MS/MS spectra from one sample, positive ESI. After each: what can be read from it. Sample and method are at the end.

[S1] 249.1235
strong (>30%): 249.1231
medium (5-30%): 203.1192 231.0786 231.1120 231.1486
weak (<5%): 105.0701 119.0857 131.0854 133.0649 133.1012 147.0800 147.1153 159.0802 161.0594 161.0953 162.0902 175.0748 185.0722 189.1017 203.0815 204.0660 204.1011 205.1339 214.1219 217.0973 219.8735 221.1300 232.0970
Composition C13H17N2O3+; not identified further. A better scan would help confirm this. RT = 90 s

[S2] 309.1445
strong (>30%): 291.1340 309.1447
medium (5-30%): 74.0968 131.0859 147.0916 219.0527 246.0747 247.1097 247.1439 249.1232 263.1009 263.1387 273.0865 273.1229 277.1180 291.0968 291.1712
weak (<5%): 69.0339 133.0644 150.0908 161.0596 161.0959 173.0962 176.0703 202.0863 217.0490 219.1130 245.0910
C15H21N2O5+; most likely C15H20N2O5 as [M+H]+. No structure assigned. (p = 0.78). RT = 91 s.
Fragment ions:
m/z 69.0339 C4H5O+
m/z 74.0968 C4H12N+
m/z 131.0859 C10H11+
m/z 133.0644 C9H9O+
m/z 147.0916 C9H11N2+
m/z 150.0908 C9H12NO+
m/z 161.0596 C10H9O2+
m/z 161.0959 C11H13O+
m/z 173.0962 C12H13O+
m/z 176.0703 C10H10NO2+
m/z 202.0863 C12H12NO2+
m/z 219.0527 C11H9NO4+•
m/z 219.1130 C12H15N2O2+ (C3H6O3 lost)
m/z 247.1439 C14H19N2O2+ (CH2O3 lost)
m/z 249.1232 C13H17N2O3+ (C2H4O2 lost)
m/z 263.1387 C14H19N2O3+ (CH2O2 lost)
m/z 291.1340 C15H19N2O4+ (H2O lost)
m/z 309.1447 C15H21N2O5+ precursor

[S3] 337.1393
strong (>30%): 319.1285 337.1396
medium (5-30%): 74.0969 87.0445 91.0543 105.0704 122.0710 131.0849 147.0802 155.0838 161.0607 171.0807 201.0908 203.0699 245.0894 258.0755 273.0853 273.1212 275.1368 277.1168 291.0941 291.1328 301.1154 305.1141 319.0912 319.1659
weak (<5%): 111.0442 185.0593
C16H21N2O6+; most likely C16H20N2O6 as [M+H]+. No structure assigned. RT = 92 s

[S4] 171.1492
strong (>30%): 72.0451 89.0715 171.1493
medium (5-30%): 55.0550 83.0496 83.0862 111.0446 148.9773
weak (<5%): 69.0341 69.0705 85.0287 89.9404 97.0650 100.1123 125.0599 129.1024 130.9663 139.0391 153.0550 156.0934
C9H19N2O+; most likely C9H18N2O as [M+H]+. No structure assigned. (p = 0.87). RT = 93 s.
Chance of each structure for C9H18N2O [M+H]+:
0.14 3-Cyclohexyl-1,1-dimethylurea, CN(C)C(=O)NC1CCCCC1
0.86 none of these
Fragment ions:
m/z 55.0550 C4H7+
m/z 72.0451 C3H6NO+ (C6H13N lost)
m/z 83.0496 C5H7O+ (C4H12N2 lost)
m/z 83.0862 C6H11+ (C3H8N2O lost)
m/z 89.0715 C3H9N2O+ (C6H10 lost)
m/z 171.1493 C9H19N2O+ precursor

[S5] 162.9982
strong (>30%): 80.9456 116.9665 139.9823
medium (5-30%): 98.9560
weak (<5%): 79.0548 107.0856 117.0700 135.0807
Likely inorganic or metal-containing ion. (p = 0.80). RT = 93 s

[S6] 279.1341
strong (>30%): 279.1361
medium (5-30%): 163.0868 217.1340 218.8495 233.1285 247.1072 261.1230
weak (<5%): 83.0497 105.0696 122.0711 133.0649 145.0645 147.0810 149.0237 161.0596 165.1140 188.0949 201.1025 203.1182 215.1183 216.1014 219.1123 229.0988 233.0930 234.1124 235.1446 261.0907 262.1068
Best ion formula, uncertain: C14H19N2O4+. (p = 0.76). RT = 94 s.
Fragment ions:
m/z 83.0497 C5H7O+
m/z 105.0696 C8H9+
m/z 133.0649 C9H9O+
m/z 145.0645 C10H9O+
m/z 147.0810 C10H11O+
m/z 149.0237 C8H5O3+
m/z 161.0596 C10H9O2+
m/z 163.0868 C9H11N2O+
m/z 188.0949 C11H12N2O+•
m/z 201.1025 C12H13N2O+ (C2H6O3 lost)
m/z 203.1182 C12H15N2O+ (C2H4O3 lost)
m/z 215.1183 C13H15N2O+ (CH2O2 + H2O lost)
m/z 217.1340 C13H17N2O+ (CH2O3 lost)
m/z 233.0930 C12H13N2O3+ (C2H6O lost)
m/z 233.1285 C13H17N2O2+ (CH2O2 lost)
m/z 234.1124 C13H16NO3+ (CH3NO lost)
m/z 235.1446 C13H19N2O2+ (CO2 lost)
m/z 261.1230 C14H17N2O3+ (H2O lost)
m/z 279.1361 C14H19N2O4+ precursor

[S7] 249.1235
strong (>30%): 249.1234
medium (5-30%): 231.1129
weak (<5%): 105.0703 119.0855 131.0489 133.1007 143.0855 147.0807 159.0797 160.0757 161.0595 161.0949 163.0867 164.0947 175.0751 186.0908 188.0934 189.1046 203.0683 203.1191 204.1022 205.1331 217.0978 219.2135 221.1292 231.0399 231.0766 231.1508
C13H17N2O3+; most likely C13H16N2O3 as [M+H]+. No structure assigned. (p = 0.71). RT = 96 s.
Fragment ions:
m/z 105.0703 C8H9+
m/z 119.0855 C9H11+
m/z 131.0489 C9H7O+
m/z 133.1007 C10H13+
m/z 143.0855 C11H11+
m/z 147.0807 C10H11O+
m/z 160.0757 C10H10NO+ (C3H7NO2 lost)
m/z 161.0595 C10H9O2+ (C3H8N2O lost)
m/z 163.0867 C9H11N2O+ (C4H6O2 lost)
m/z 175.0751 C11H11O2+ (C2H6N2O lost)
m/z 203.1191 C12H15N2O+ (CH2O2 lost)
m/z 204.1022 C12H14NO2+ (CH3NO lost)
m/z 205.1331 C12H17N2O+ (CO2 lost)
m/z 217.0978 C12H13N2O2+ (CH4O lost)
m/z 221.1292 C12H17N2O2+ (CO lost)
m/z 231.1129 C13H15N2O2+ (H2O lost)
m/z 249.1234 C13H17N2O3+ precursor

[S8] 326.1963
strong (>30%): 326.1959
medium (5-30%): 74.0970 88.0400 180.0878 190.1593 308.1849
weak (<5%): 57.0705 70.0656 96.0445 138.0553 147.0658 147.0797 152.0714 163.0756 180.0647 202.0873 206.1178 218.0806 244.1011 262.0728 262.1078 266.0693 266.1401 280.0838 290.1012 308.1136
C17H28NO5+; most likely C17H27NO5 as [M+H]+. No structure assigned. (p = 0.78). RT = 96 s.
Chance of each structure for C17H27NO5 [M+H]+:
0.04 CC(C)CN(CC(C)C)C(=O)CCCC(O)=C1C(=O)COC1=O
0.03 Awajanomycin, CCCCCCCC(O)C=CC1C2OC(=O)C1(O)C(=O)NC2C
0.03 CC(O)c1ccc2c(c1)OCCOCCN(C)CCOCCO2
0.90 none of these
Fragment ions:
m/z 57.0705 C4H9+
m/z 70.0656 C4H8N+
m/z 74.0970 C4H12N+
m/z 88.0400 C3H6NO2+
m/z 96.0445 C5H6NO+
m/z 138.0553 C7H8NO2+
m/z 147.0658 C6H11O4+
m/z 152.0714 C8H10NO2+
m/z 163.0756 C10H11O2+
m/z 180.0878 C6H14NO5+
m/z 190.1593 C13H20N+
m/z 206.1178 C12H16NO2+
m/z 266.1401 C14H20NO4+ (C3H8O lost)
m/z 326.1959 C17H28NO5+ precursor

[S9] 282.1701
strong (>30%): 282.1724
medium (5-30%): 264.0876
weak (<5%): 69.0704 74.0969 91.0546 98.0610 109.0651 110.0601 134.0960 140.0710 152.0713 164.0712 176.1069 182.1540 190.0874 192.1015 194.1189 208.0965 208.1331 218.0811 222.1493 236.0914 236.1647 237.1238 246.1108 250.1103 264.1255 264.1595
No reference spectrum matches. No confident formula. Neutral losses: H2O to 264.1595, CH2O2 to 236.1647, C2H4O2 to 222.1493. Low-mass fragments fit 152.0713 C8H10NO2+, 140.0710 C7H10NO2+, 110.0601 C6H8NO+, 109.0651 C7H9O+, 91.0546 C7H7+, 74.0969 C4H12N+, 69.0704 C5H9+. Possible markers: 91.0546 (benzyl or tropylium). RT = 96 s

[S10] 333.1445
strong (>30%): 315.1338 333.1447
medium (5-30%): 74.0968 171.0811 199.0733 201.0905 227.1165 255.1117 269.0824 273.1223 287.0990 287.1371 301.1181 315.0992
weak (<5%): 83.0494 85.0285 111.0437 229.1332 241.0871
C17H21N2O5+; most likely C17H20N2O5 as [M+H]+. No structure assigned. (p = 0.83). RT = 97 s.
Fragment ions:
m/z 74.0968 C4H12N+
m/z 83.0494 C5H7O+
m/z 85.0285 C4H5O2+
m/z 111.0437 C6H7O2+
m/z 171.0811 C12H11O+
m/z 201.0905 C13H13O2+
m/z 227.1165 C11H17NO4+•
m/z 229.1332 C14H17N2O+
m/z 241.0871 C15H13O3+ (C2H8N2O2 lost)
m/z 255.1117 C12H17NO5+•
m/z 269.0824 C16H13O4+ (CH8N2O lost)
m/z 301.1181 C16H17N2O4+ (CH4O lost)
m/z 315.1338 C17H19N2O4+ (H2O lost)
m/z 333.1447 C17H21N2O5+ precursor

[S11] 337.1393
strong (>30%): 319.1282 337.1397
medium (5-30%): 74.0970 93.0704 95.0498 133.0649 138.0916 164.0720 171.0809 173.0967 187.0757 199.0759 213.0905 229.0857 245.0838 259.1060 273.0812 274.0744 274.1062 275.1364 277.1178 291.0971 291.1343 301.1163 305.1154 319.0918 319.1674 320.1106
C16H21N2O6+; most likely C16H20N2O6 as [M+H]+. No structure assigned. RT = 97 s

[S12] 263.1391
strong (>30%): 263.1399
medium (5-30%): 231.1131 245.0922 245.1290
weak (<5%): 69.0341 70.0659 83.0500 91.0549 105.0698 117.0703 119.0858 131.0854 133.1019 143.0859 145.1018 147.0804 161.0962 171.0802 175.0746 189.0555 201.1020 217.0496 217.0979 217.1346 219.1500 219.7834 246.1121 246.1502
Best ion formula, uncertain: C14H19N2O3+. (p = 0.90). RT = 97 s.
Fragment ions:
m/z 69.0341 C4H5O+
m/z 70.0659 C4H8N+
m/z 83.0500 C5H7O+
m/z 91.0549 C7H7+
m/z 105.0698 C8H9+
m/z 117.0703 C9H9+
m/z 119.0858 C9H11+
m/z 131.0854 C10H11+
m/z 133.1019 C10H13+
m/z 143.0859 C11H11+
m/z 145.1018 C11H13+
m/z 147.0804 C10H11O+
m/z 161.0962 C11H13O+
m/z 171.0802 C12H11O+ (C2H8N2O2 lost)
m/z 189.0555 C11H9O3+ (C3H10N2 lost)
m/z 201.1020 C12H13N2O+ (C2H6O2 lost)
m/z 217.0979 C12H13N2O2+ (C2H6O lost)
m/z 217.1346 C13H17N2O+ (CH2O2 lost)
m/z 219.1500 C13H19N2O+ (CO2 lost)
m/z 231.1131 C13H15N2O2+ (CH4O lost)
m/z 245.1290 C14H17N2O2+ (H2O lost)
m/z 246.1121 C14H16NO3+ (NH3 lost)
m/z 263.1399 C14H19N2O3+ precursor

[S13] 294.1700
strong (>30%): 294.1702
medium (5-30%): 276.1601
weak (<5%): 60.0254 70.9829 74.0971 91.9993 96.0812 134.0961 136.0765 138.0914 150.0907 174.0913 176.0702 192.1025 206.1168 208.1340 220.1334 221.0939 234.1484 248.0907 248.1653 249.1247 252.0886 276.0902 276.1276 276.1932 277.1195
Composition C16H24NO4+; not identified further. RT = 97 s

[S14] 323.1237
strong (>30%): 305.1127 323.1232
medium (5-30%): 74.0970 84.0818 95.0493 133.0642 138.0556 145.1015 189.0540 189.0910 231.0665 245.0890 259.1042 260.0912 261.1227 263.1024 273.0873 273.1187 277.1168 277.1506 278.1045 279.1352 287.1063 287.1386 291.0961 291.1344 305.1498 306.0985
Composition C15H19N2O6+; not identified further. RT = 98 s

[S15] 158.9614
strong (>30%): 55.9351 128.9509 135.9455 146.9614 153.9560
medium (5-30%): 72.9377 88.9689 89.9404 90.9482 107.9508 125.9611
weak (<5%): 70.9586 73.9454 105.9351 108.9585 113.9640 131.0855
Likely inorganic or metal-containing ion. (p = 0.80). RT = 98 s

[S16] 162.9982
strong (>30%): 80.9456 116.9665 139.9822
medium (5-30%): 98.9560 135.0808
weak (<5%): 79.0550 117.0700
Likely inorganic or metal-containing ion. A better scan would help confirm this. (p = 0.78). RT = 99 s

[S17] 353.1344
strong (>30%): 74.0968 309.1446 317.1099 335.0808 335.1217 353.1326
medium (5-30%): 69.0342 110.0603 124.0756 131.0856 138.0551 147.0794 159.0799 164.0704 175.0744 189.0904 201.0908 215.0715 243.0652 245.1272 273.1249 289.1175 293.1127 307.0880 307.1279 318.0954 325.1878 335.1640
Best ion formula, uncertain: C16H21N2O7+. A better scan would help confirm this. RT = 101 s

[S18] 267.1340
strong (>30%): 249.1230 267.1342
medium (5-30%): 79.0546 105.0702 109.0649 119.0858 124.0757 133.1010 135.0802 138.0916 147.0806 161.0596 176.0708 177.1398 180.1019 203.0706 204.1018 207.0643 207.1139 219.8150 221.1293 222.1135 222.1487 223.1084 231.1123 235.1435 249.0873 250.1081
Best ion formula, uncertain: C13H19N2O4+. (p = 0.85). RT = 101 s.
Fragment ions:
m/z 79.0546 C6H7+
m/z 105.0702 C8H9+
m/z 109.0649 C7H9O+
m/z 119.0858 C9H11+
m/z 124.0757 C7H10NO+
m/z 133.1010 C10H13+
m/z 135.0802 C9H11O+
m/z 138.0916 C8H12NO+
m/z 147.0806 C10H11O+
m/z 161.0596 C10H9O2+
m/z 176.0708 C10H10NO2+ (C3H9NO2 lost)
m/z 177.1398 C11H17N2+ (C2H2O4 lost)
m/z 180.1019 C10H14NO2+ (C3H5NO2 lost)
m/z 203.0706 C12H11O3+ (CH8N2O lost)
m/z 204.1018 C12H14NO2+ (CH5NO2 lost)
m/z 207.1139 C11H15N2O2+ (C2H4O2 lost)
m/z 221.1293 C12H17N2O2+ (CH2O2 lost)
m/z 222.1135 C12H16NO3+ (CH3NO lost)
m/z 223.1084 C11H15N2O3+ (C2H4O lost)
m/z 249.1230 C13H17N2O3+ (H2O lost)
m/z 250.1081 C13H16NO4+ (NH3 lost)
m/z 267.1342 C13H19N2O4+ precursor

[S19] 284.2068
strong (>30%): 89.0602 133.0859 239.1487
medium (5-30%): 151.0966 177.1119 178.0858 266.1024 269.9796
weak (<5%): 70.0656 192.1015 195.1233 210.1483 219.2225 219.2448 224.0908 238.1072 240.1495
[M+NH4]+ of C12H26O6; best candidate, uncertain: 3,6,9,12,15-Pentaoxaheptadecan-1-ol, CCOCCOCCOCCOCCOCCO. Likely class: Organooxygen compounds. (p = 0.52). RT = 102 s.
Chance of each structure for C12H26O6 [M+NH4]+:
0.52 3,6,9,12,15-Pentaoxaheptadecan-1-ol, CCOCCOCCOCCOCCOCCO
0.48 none of these
Fragment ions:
m/z 89.0602 C4H9O2+
m/z 133.0859 C6H13O3+
m/z 151.0966 C6H15O4+
m/z 195.1233 C8H19O5+ (C4H11NO lost)
m/z 239.1487 C10H23O6+ (C2H7N lost)

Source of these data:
Source given for the study: environmental samples
Acquired on: Q Exactive HF
Preparation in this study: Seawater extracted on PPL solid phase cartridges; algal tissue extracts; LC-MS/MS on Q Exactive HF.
Extract: PPL solid phase extraction
Water position: Mid_water
Setting: kelp forest site 2
Material: seawater dissolved organic matter
Data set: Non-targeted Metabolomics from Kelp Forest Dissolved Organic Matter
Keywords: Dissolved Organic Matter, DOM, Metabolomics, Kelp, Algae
